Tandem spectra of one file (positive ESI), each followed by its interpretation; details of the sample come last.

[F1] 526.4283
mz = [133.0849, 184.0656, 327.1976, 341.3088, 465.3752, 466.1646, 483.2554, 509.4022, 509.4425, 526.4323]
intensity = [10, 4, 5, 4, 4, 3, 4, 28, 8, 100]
Tentative composition C27H60NO8+. A better scan would help confirm this. Eluted at 1.7 min.
Annotated peaks: 509.4022: C27H57O8+ (loss of NH3); 526.4323: C27H60NO8+ (precursor)

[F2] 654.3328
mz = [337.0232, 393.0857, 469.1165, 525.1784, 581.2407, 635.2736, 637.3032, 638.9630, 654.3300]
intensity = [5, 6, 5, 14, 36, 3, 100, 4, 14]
[M+NH4]+ of C33H50O8P2; best candidate, uncertain: CC(C)(C)c1ccc(OP2(=O)OCC3(CO2)COP(=O)(Oc2ccc(C(C)(C)C)cc2C(C)(C)C)OC3)c(C(C)(C)C)c1. Eluted at 2.5 min.
Annotated peaks: 337.0232: C11H15O8P2+; 393.0857: C15H23O8P2+; 469.1165: C21H27O8P2+; 525.1784: C25H35O8P2+; 581.2407: C29H43O8P2+ (loss of C4H11N); 637.3032: C33H51O8P2+ (loss of NH3); 654.3300: C33H54NO8P2+ (precursor)
Possible structures for C33H50O8P2 [M+NH4]+ (probability): CC(C)(C)c1ccc(OP2(=O)OCC3(CO2)COP(=O)(Oc2ccc(C(C)(C)C)cc2C(C)(C)C)OC3)c(C(C)(C)C)c1 (0.63); none of these (0.37)

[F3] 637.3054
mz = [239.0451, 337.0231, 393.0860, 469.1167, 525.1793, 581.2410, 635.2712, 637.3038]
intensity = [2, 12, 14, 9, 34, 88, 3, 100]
Tentative composition C33H51O8P2+. Another ion of the same compound would help confirm this. Eluted at 2.7 min.
Annotated peaks: 337.0231: C11H15O8P2+; 393.0860: C15H23O8P2+; 469.1167: C21H27O8P2+; 525.1793: C25H35O8P2+; 581.2410: C29H43O8P2+ (loss of C4H8); 637.3038: C33H51O8P2+ (precursor)

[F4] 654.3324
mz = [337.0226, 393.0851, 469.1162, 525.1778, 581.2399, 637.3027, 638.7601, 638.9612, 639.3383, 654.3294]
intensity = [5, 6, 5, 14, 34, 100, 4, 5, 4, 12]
[M+NH4]+ of C33H50O8P2; best candidate, uncertain: CC(C)(C)c1ccc(OP2(=O)OCC3(CO2)COP(=O)(Oc2ccc(C(C)(C)C)cc2C(C)(C)C)OC3)c(C(C)(C)C)c1. Eluted at 2.7 min.
Annotated peaks: 337.0226: C11H15O8P2+; 393.0851: C15H23O8P2+; 469.1162: C21H27O8P2+; 525.1778: C25H35O8P2+; 581.2399: C29H43O8P2+ (loss of C4H11N); 637.3027: C33H51O8P2+ (loss of NH3); 654.3294: C33H54NO8P2+ (precursor)
Possible structures for C33H50O8P2 [M+NH4]+ (probability): CC(C)(C)c1ccc(OP2(=O)OCC3(CO2)COP(=O)(Oc2ccc(C(C)(C)C)cc2C(C)(C)C)OC3)c(C(C)(C)C)c1 (0.63); none of these (0.37)

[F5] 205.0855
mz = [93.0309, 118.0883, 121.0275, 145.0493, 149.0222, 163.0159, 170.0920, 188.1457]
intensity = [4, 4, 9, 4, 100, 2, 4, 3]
Tentatively Monobutyl phthalate, CCCCOC(=O)c1ccccc1C(=O)O or a related isomer (C12H14O4, [M+H-H2O]+). Likely class: Benzene and substituted derivatives. A better scan would help confirm this. Eluted at 3.1 min.
Annotated peaks: 121.0275: C7H5O2+ (loss of C5H8O); 149.0222: C8H5O3+ (loss of C4H8)
Possible structures for C12H14O4 [M+H-H2O]+ (probability): Monobutyl phthalate, CCCCOC(=O)c1ccccc1C(=O)O (0.46); none of these (0.54)

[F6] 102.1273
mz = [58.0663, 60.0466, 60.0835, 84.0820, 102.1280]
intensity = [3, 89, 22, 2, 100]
Tentative composition C6H16N+. Eluted at 3.2 min.

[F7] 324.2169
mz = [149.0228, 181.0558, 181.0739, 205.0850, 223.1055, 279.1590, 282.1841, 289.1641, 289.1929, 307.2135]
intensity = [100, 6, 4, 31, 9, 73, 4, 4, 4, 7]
Neutral losses: C2H7N to 279.1590. Candidate ion formulas, none certain: C18H30NO4+ 0.57. Under C18H30NO4+: fragments: 279.1590 C16H23O4+, 149.0228 C8H5O3+. Eluted at 3.2 min.

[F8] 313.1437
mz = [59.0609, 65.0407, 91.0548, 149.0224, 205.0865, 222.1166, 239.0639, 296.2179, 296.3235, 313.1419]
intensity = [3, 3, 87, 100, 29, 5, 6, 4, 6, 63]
[M+H]+ of C19H20O4; probably Benzyl butyl phthalate, CCCCOC(=O)c1ccccc1C(=O)OCc1ccccc1 or a near isomer. Eluted at 3.2 min.
Annotated peaks: 91.0548: C7H7+; 149.0224: C8H5O3+; 205.0865: C12H13O3+; 313.1419: C19H21O4+ (precursor)
Possible structures for C19H20O4 [M+H]+ (probability): Benzyl butyl phthalate, CCCCOC(=O)c1ccccc1C(=O)OCc1ccccc1 (0.45); none of these (0.55)

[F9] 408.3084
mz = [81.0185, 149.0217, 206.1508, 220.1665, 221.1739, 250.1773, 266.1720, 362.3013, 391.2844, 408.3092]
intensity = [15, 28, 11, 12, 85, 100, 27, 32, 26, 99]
Tentative composition C24H42NO4+. A better scan would help confirm this. Eluted at 3.2 min.

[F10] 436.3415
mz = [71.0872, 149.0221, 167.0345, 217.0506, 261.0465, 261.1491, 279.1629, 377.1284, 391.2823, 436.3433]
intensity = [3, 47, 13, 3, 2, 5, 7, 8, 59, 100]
Tentative composition C26H46NO4+. This spectrum alone may not be enough to confirm it. Eluted at 3.4 min.
Annotated peaks: 167.0345: C8H7O4+; 391.2823: C24H39O4+ (loss of C2H7N); 436.3433: C26H46NO4+ (precursor)

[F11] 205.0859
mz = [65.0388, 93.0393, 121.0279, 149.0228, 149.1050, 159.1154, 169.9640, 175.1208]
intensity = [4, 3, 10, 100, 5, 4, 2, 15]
[M+H-H2O]+ of C12H14O4; probably Monobutyl phthalate, CCCCOC(=O)c1ccccc1C(=O)O or a near isomer. Likely class: Benzene and substituted derivatives. Eluted at 3.4 min.
Annotated peaks: 121.0279: C7H5O2+ (loss of C5H8O); 149.0228: C8H5O3+ (loss of C4H8)
Possible structures for C12H14O4 [M+H-H2O]+ (probability): Monobutyl phthalate, CCCCOC(=O)c1ccccc1C(=O)O (0.40); none of these (0.60)

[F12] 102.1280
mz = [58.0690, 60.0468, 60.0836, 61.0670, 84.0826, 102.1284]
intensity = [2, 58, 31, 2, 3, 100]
Tentative composition C6H16N+. Eluted at 4.6 min.

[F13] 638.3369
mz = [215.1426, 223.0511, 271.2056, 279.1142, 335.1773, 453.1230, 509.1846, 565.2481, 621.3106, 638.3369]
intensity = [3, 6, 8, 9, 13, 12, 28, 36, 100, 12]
Tentative composition C33H54NO7P2+. Eluted at 4.7 min.
Annotated peaks: 223.0511: C11H12O3P+; 271.2056: C19H27O+; 279.1142: C15H20O3P+; 453.1230: C21H27O7P2+; 509.1846: C25H35O7P2+; 565.2481: C29H43O7P2+ (loss of C4H11N); 621.3106: C33H51O7P2+ (loss of NH3); 638.3369: C33H54NO7P2+ (precursor)
Possible structures for C33H50O7P2 [M+NH4]+ (probability): CC(C)(C)c1ccc(OP2OCC3(CO2)COP(=O)(Oc2ccc(C(C)(C)C)cc2C(C)(C)C)OC3)c(C(C)(C)C)c1 (0.39); none of these (0.61)

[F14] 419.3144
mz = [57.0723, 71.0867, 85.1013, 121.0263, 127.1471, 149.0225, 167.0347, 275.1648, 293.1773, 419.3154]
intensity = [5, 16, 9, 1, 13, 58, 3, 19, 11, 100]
[M+H]+ of C26H42O4; probably Diisononyl phthalate, CC(C)CCCCCCOC(=O)c1ccccc1C(=O)OCCCCCCC(C)C or a near isomer. Likely class: Benzene and substituted derivatives. Eluted at 4.7 min.
Annotated peaks: 85.1013: C6H13+; 127.1471: C9H19+; 149.0225: C8H5O3+; 167.0347: C8H7O4+; 275.1648: C17H23O3+; 419.3154: C26H43O4+ (precursor)
Possible structures for C26H42O4 [M+H]+ (probability): Diisononyl phthalate, CC(C)CCCCCCOC(=O)c1ccccc1C(=O)OCCCCCCC(C)C (0.76); Bis(3,5,5-trimethylhexyl) phthalate, CC(CCOC(=O)c1ccccc1C(=O)OCCC(C)CC(C)(C)C)CC(C)(C)C (0.08); none of these (0.16)

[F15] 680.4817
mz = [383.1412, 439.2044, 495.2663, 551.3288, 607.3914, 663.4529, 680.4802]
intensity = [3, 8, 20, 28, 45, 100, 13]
Likely Tris(2,4-di-tert-butylphenyl)phosphate, CC(C)(C)c1ccc(OP(=O)(Oc2ccc(C(C)(C)C)cc2C(C)(C)C)Oc2ccc(C(C)(C)C)cc2C(C)(C)C)c(C(C)(C)C)c1 (C42H63O4P, [M+NH4]+). Likely class: Organic phosphoric acids and derivatives. Eluted at 7.6 min.
Annotated peaks: 439.2044: C26H32O4P+; 495.2663: C30H40O4P+; 551.3288: C34H48O4P+; 607.3914: C38H56O4P+ (loss of C4H11N); 663.4529: C42H64O4P+ (loss of NH3); 680.4802: C42H67NO4P+ (precursor)
Possible structures for C42H63O4P [M+NH4]+ (probability): Tris(2,4-di-tert-butylphenyl)phosphate, CC(C)(C)c1ccc(OP(=O)(Oc2ccc(C(C)(C)C)cc2C(C)(C)C)Oc2ccc(C(C)(C)C)cc2C(C)(C)C)c(C(C)(C)C)c1 (0.73); tris(3,5-ditert-butylphenyl) phosphate, CC(C)(C)c1cc(OP(=O)(Oc2cc(C(C)(C)C)cc(C(C)(C)C)c2)Oc2cc(C(C)(C)C)cc(C(C)(C)C)c2)cc(C(C)(C)C)c1 (0.04); none of these (0.23)

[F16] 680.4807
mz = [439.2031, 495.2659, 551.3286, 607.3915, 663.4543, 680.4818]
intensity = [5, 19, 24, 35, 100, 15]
Likely Tris(2,4-di-tert-butylphenyl)phosphate, CC(C)(C)c1ccc(OP(=O)(Oc2ccc(C(C)(C)C)cc2C(C)(C)C)Oc2ccc(C(C)(C)C)cc2C(C)(C)C)c(C(C)(C)C)c1 (C42H63O4P, [M+NH4]+). Likely class: Organic phosphoric acids and derivatives. Eluted at 7.7 min.
Annotated peaks: 439.2031: C26H32O4P+; 495.2659: C30H40O4P+; 551.3286: C34H48O4P+; 607.3915: C38H56O4P+ (loss of C4H11N); 663.4543: C42H64O4P+ (loss of NH3); 680.4818: C42H67NO4P+ (precursor)
Possible structures for C42H63O4P [M+NH4]+ (probability): Tris(2,4-di-tert-butylphenyl)phosphate, CC(C)(C)c1ccc(OP(=O)(Oc2ccc(C(C)(C)C)cc2C(C)(C)C)Oc2ccc(C(C)(C)C)cc2C(C)(C)C)c(C(C)(C)C)c1 (0.73); tris(3,5-ditert-butylphenyl) phosphate, CC(C)(C)c1cc(OP(=O)(Oc2cc(C(C)(C)C)cc(C(C)(C)C)c2)Oc2cc(C(C)(C)C)cc(C(C)(C)C)c2)cc(C(C)(C)C)c1 (0.04); none of these (0.23)

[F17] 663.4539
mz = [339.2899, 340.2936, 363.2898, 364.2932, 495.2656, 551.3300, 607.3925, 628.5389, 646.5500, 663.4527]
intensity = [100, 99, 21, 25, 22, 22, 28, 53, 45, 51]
Likely formula C42H63O4P ([M+H]+, ion C42H64O4P+). Eluted at 8.0 min.

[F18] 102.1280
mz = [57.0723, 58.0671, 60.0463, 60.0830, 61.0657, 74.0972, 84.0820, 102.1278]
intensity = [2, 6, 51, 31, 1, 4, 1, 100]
Tentative composition C6H16N+. Eluted at 8.6 min.

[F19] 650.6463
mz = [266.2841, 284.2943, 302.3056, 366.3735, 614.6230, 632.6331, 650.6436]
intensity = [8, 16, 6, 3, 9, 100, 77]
Tentatively the lipid Cer 42:1;O2 (C42H83NO3, [M+H]+). Eluted at 8.6 min.
Annotated peaks: 266.2841: C18H36N+; 284.2943: C18H38NO+; 302.3056: C18H40NO2+; 614.6230: C42H80NO+ (loss of 2 H2O); 632.6331: C42H82NO2+ (loss of H2O); 650.6436: C42H84NO3+ (precursor)

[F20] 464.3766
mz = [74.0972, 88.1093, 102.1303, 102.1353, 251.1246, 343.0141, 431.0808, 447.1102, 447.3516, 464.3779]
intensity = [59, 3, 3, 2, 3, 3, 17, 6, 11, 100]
By mass alone: 74.0972 C4H12N+. Candidate ion formulas, none certain: C25H54NO4S+ 0.14; C28H51ClN3+ 0.08. Eluted at 8.7 min.

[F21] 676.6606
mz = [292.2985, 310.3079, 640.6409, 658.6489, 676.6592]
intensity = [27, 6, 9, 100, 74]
Tentatively the lipid Cer 44:2;O2 (C44H85NO3, [M+H]+). Eluted at 8.8 min.
Annotated peaks: 292.2985: C20H38N+; 640.6409: C44H82NO+ (loss of 2 H2O); 658.6489: C44H84NO2+ (loss of H2O); 676.6592: C44H86NO3+ (precursor)

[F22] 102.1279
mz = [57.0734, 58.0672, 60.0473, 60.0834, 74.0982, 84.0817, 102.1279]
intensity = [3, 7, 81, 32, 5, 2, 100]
Tentative composition C6H16N+. Eluted at 9.1 min.

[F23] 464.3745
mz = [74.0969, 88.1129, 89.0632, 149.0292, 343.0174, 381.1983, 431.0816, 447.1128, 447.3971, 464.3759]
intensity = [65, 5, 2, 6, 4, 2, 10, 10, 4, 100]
Tentative composition C28H50NO4+. Likely class: Steroids and steroid derivatives. Eluted at 9.1 min.
Annotated peaks: 74.0969: C4H12N+; 88.1129: C5H14N+; 464.3759: C28H50NO4+ (precursor)

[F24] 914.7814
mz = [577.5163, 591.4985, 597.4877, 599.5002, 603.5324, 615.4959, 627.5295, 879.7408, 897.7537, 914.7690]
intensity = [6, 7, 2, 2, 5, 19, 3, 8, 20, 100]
Tentative composition C57H104NO7+. Eluted at 9.5 min.
Annotated peaks: 577.5163: C37H69O4+; 591.4985: C37H67O5+; 597.4877: C39H65O4+; 599.5002: C39H67O4+; 603.5324: C39H71O4+; 615.4959: C39H67O5+; 879.7408: C57H99O6+ (loss of H2O + NH3); 897.7537: C57H101O7+ (loss of NH3); 914.7690: C57H104NO7+ (precursor)

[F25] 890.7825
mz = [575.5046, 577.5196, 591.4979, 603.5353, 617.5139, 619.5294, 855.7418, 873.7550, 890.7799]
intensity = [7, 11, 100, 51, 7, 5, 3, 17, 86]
Tentative composition C55H104NO7+. Eluted at 9.6 min.
Annotated peaks: 575.5046: C37H67O4+; 577.5196: C37H69O4+; 591.4979: C37H67O5+; 603.5353: C39H71O4+; 617.5139: C39H69O5+; 619.5294: C39H71O5+; 873.7550: C55H101O7+ (loss of NH3); 890.7799: C55H104NO7+ (precursor)

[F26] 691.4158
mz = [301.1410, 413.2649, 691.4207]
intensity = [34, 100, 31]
Tentative composition C40H60NaO8+. Eluted at 11.2 min.
Annotated peaks: 301.1410: C16H22NaO4+; 413.2649: C24H38NaO4+; 691.4207: C40H60NaO8+ (precursor)

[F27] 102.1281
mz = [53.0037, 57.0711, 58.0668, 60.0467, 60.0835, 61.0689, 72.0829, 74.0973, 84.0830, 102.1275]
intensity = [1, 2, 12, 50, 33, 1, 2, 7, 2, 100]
Tentative composition C6H16N+. Possibly formed in the source. Eluted at 11.2 min.

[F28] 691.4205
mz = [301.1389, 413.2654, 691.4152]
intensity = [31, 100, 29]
Tentative composition C40H60NaO8+. A better scan would help confirm this. Eluted at 11.4 min.
Annotated peaks: 301.1389: C16H22NaO4+; 413.2654: C24H38NaO4+; 691.4152: C40H60NaO8+ (precursor)

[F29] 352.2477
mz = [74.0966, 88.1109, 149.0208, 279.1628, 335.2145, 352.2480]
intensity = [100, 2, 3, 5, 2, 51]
Composition C20H34NO4+; not identified further. A better scan would help confirm this. Eluted at 11.4 min.
Annotated peaks: 74.0966: C4H12N+; 352.2480: C20H34NO4+ (precursor)

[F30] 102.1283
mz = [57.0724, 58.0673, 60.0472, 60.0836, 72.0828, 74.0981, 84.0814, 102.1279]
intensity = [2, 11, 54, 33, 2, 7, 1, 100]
Tentative composition C6H16N+. Eluted at 11.7 min.

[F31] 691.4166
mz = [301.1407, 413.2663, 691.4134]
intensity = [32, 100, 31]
Tentative composition C40H60NaO8+. Eluted at 11.8 min.
Annotated peaks: 301.1407: C16H22NaO4+; 691.4134: C40H60NaO8+ (precursor)

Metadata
Source: Homo sapiens
Study design: Lipidomics of HuH-7_Lok liver cell lines with stable overexpression or shRNA knockdown of NAFLD-associated genes such as PNPLA3, GCKR, PPP1R3B and TM6SF2. All cells were loaded with oleate-BSA before collection. The design compares modified lines with vector or non-targeting controls.
Run details: material: HuH-7_Lok liver cell line cells; medium: delipidated serum DMEM; strain: HuH-7_Lok; dose: 200 µM oleate for 24 h; genotype: PNPLA3 I148M variant overexpression; treatment: BSA-oleate
Data set: Metabolomics Workbench ST000679 - GNPS - Functional genomics study on Non Alcoholic fatty liver disease (NAFLD) - part II
Repository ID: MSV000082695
